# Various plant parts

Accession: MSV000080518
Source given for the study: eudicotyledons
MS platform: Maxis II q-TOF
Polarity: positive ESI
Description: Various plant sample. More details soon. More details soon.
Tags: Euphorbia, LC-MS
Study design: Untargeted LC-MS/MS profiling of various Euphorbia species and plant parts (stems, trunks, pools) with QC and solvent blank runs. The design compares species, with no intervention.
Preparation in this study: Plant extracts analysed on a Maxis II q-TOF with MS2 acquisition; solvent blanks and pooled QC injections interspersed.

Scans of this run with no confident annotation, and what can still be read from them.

{"Spectrum": "F1", "ParentMz": 282.1097, "RtSeconds": 21, "msms": [[79.054, 17.9, "C6H7+"], [93.069, 13.8, "C7H9+"], [107.085, 100.0, "C8H11+"], [121.101, 27.8], [125.060, 8.0, "C7H9O2+"], [125.094, 7.7, "C8H13O+"], [149.096, 59.1, "C10H13O+"], [167.107, 54.8], [184.131, 7.8, "C10H18NO2+ (loss of H3PO4)"], [185.119, 12.5, "C10H17O3+ (loss of H4NO3P)"]]}
ID: Best ion formula, uncertain: C10H21NO6P+.

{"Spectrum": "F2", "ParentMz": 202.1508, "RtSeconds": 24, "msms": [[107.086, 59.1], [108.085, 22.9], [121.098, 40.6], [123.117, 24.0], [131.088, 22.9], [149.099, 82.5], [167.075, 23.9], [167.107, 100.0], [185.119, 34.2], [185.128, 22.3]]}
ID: No confident formula. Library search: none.

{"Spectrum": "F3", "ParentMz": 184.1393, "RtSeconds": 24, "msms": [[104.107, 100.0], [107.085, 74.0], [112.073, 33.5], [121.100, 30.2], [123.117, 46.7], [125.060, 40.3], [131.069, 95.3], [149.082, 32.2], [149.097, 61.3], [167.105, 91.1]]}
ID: No confident formula. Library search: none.

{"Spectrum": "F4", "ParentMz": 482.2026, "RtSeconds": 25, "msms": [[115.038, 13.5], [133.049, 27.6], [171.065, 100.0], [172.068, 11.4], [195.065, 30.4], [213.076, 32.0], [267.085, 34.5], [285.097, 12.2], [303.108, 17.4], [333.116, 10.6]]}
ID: Ranked ion formulas (unconfirmed): C23H32NO10+, score 0.30. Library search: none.

{"Spectrum": "F5", "ParentMz": 564.3770, "RtSeconds": 28, "msms": [[89.059, 61.6, "C4H9O2+"], [133.086, 100.0, "C6H13O3+"], [167.106, 16.4, "C10H15O2+"], [177.113, 66.9, "C8H17O4+"], [184.133, 31.9, "C10H18NO2+"], [202.144, 19.4, "C10H20NO3+"], [221.138, 19.2, "C10H21O5+"], [282.101, 49.0], [547.333, 70.3], [548.336, 22.2]]}
ID: Best ion formula, uncertain: C28H54NO10+. The call may need more than this one scan.

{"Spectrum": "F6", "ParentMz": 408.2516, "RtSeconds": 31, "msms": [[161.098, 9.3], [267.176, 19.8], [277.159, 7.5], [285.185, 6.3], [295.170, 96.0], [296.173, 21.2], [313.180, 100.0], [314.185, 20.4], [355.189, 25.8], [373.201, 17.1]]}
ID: Ranked ion formulas (unconfirmed): C26H34NO3+, score 0.55. Assuming C26H34NO3+: fragment formulas: 313.180 C20H25O3+, 295.170 C20H23O2+, 285.185 C19H25O2+, 277.159 C20H21O+, 267.176 C19H23O+, 161.098 C11H13O+. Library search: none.

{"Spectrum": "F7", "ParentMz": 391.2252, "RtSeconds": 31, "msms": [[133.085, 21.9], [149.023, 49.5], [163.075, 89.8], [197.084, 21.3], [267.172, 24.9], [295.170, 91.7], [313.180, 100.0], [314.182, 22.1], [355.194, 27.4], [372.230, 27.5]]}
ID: Neutral losses: C6H6 to 313.180. No confident formula. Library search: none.

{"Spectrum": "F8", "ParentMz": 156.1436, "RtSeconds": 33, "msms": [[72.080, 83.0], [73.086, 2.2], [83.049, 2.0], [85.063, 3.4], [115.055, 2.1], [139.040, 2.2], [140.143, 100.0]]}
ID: No confident formula. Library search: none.

{"Spectrum": "F9", "ParentMz": 315.1325, "RtSeconds": 137, "msms": [[105.034, 7.4, "C7H5O+"], [136.114, 6.8], [149.060, 100.0, "C9H9O2+"], [150.067, 11.1], [165.089, 5.2, "C10H13O2+"], [182.117, 34.5], [200.124, 9.1], [238.182, 6.5], [256.192, 16.3], [257.197, 8.7]]}
ID: Best ion formula, uncertain: C17H19N2O4+.

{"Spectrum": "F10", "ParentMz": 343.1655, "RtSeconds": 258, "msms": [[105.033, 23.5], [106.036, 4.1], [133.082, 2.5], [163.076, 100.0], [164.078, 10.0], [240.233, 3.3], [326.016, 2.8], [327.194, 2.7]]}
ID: Ranked ion formulas (unconfirmed): C19H23N2O4+, score 0.55. Top candidate: [M+H]+ of C19H22N2O4. Assuming C19H23N2O4+: main product ions: 163.076 C10H11O2+, 105.033 C7H5O+. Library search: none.

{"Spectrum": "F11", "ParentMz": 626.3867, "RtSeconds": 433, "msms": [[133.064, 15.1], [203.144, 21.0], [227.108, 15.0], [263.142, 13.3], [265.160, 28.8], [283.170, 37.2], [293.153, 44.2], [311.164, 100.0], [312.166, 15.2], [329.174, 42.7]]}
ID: Ranked ion formulas (unconfirmed): C33H56NO10+, score 0.14. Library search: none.

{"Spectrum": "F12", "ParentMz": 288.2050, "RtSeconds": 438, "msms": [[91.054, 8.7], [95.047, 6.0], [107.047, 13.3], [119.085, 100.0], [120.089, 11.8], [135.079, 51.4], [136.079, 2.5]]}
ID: Ranked ion formulas (unconfirmed): C17H26N3O+, score 0.13. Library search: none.

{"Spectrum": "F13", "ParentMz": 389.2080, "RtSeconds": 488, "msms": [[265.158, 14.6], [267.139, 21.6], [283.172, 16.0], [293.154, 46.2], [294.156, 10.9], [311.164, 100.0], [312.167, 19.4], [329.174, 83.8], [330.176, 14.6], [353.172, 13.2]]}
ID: Likely metal adduct ion.

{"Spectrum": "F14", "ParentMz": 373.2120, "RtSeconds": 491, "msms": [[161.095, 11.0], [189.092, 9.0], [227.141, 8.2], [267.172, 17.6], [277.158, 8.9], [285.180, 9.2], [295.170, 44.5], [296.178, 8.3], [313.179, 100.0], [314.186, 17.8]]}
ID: Ranked ion formulas (unconfirmed): C21H29N2O4+, score 0.27. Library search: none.

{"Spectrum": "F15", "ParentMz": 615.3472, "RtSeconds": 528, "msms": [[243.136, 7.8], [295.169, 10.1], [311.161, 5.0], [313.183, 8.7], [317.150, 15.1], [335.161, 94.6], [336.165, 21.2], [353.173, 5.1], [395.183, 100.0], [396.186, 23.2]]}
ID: Ranked ion formulas (unconfirmed): C35H52O7P+, score 0.17. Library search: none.

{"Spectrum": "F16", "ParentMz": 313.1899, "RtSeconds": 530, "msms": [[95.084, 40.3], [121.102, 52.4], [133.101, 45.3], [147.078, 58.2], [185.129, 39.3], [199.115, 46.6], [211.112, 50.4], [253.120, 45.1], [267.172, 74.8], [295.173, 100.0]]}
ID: No confident formula. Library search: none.

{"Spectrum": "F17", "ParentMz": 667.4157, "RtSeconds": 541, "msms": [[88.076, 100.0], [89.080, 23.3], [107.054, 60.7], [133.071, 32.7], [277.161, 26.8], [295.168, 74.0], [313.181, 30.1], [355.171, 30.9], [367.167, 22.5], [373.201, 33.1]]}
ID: Low-mass fragments fit 88.076 C4H10NO+. No confident formula. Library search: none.

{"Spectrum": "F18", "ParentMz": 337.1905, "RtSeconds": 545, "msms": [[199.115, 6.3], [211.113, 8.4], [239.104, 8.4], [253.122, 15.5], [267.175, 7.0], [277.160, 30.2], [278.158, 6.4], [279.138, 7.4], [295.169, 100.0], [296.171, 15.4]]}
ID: Ranked ion formulas (unconfirmed): C13H29N4O4S+, score 0.11. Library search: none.

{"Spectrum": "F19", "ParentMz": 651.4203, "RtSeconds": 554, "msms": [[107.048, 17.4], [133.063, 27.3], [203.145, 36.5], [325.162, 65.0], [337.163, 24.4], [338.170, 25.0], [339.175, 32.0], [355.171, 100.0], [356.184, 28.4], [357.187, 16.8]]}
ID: Ranked ion formulas (unconfirmed): C33H64O10P+, score 0.13. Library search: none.

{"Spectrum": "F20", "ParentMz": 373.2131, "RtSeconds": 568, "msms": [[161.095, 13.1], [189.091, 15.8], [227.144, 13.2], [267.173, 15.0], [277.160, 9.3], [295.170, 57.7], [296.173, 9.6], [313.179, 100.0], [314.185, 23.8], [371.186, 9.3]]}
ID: Ranked ion formulas (unconfirmed): C21H29N2O4+, score 0.22. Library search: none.

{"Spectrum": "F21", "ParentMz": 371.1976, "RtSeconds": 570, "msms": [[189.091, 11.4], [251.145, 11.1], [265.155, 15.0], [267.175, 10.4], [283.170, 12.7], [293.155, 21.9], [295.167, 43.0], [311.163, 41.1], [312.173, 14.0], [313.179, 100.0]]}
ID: Ranked ion formulas (unconfirmed): C21H27N2O4+, score 0.27. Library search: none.

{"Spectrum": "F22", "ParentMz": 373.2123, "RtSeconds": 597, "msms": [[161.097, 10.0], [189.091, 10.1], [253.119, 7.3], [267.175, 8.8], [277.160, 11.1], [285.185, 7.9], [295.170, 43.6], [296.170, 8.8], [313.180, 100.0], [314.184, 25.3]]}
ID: Ranked ion formulas (unconfirmed): C21H29N2O4+, score 0.23. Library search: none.

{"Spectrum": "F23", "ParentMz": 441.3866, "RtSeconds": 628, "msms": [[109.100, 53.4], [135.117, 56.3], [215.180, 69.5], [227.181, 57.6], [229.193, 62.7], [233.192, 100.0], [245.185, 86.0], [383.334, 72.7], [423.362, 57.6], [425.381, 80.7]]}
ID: Low-mass fragments fit 135.117 C10H15+. No confident formula. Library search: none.

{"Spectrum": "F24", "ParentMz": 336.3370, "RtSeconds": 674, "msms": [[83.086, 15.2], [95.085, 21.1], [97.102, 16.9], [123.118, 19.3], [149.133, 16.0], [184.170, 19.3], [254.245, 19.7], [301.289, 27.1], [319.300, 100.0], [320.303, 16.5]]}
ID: Low-mass fragments fit 149.133 C11H17+, 123.118 C9H15+, 97.102 C7H13+, 83.086 C6H11+. Ranked ion formulas (unconfirmed): C21H42N3+, score 0.28. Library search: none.

{"Spectrum": "F25", "ParentMz": 546.4162, "RtSeconds": 741, "msms": [[139.076, 9.2, "C8H11O2+"], [167.071, 11.1, "C9H11O3+"], [183.066, 5.9, "C9H11O4+"], [185.081, 100.0, "C9H13O4+"], [186.084, 10.6], [245.102, 42.5], [246.106, 5.3], [297.205, 6.6, "C17H29O4+"], [357.227, 12.9], [469.355, 4.3]]}
ID: Best ion formula, uncertain: C33H56NO5+. A better scan would help confirm this.

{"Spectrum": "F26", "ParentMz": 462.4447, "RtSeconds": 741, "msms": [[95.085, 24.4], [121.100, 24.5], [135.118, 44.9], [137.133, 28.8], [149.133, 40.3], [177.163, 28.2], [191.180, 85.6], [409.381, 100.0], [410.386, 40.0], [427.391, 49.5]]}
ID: Low-mass fragments fit 149.133 C11H17+, 137.133 C10H17+, 135.118 C10H15+. No confident formula. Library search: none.

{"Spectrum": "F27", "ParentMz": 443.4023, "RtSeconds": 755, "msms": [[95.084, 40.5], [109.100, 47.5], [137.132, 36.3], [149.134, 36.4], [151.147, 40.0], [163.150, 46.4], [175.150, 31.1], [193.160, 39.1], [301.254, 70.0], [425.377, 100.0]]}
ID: Low-mass fragments fit 149.134 C11H17+. No confident formula. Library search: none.

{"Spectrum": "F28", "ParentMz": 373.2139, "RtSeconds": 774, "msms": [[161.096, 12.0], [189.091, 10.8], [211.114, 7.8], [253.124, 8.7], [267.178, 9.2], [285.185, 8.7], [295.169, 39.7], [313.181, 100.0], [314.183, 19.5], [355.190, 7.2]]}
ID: Neutral losses: C6H6 to 295.169. Ranked ion formulas (unconfirmed): C18H33N2O4S+, score 0.38. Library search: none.

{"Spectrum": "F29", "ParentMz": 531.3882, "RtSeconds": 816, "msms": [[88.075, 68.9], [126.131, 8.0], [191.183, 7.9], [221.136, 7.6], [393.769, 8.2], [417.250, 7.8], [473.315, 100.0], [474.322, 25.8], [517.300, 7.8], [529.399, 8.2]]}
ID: Low-mass fragments fit 88.075 C4H10NO+. No confident formula. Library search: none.

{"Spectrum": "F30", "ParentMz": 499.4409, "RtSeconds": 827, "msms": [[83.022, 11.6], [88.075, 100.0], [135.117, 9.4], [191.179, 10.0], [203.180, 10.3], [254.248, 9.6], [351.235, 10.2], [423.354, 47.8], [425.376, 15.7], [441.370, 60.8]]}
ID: Low-mass fragments fit 135.117 C10H15+, 88.075 C4H10NO+, 83.022 C3H3N2O+. No confident formula. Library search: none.

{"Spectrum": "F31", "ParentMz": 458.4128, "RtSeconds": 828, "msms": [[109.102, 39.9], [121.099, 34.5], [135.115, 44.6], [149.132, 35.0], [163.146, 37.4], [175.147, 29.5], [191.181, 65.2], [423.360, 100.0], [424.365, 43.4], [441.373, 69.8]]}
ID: Low-mass fragments fit 109.102 C8H13+. Ranked ion formulas (unconfirmed): C29H52N3O+, score 0.08. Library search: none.

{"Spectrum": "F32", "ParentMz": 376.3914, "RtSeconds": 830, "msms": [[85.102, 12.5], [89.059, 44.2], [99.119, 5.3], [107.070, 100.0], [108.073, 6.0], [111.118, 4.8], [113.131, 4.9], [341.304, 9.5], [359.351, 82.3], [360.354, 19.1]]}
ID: Low-mass fragments fit 89.059 C4H9O2+, 85.102 C6H13+. Commonly read as 89.059 (polyethylene glycol unit), though other structures fit. No confident formula. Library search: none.

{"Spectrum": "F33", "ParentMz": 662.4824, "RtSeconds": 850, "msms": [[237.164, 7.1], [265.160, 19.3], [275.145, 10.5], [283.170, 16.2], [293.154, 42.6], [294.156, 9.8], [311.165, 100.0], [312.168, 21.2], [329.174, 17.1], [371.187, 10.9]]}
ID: Ranked ion formulas (unconfirmed): C35H68NO10+, score 0.25. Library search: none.

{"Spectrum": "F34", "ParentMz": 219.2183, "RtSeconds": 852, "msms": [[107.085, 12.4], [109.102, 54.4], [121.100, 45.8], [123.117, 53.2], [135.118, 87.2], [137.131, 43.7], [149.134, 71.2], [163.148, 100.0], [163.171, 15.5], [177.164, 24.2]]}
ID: No confident formula. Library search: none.
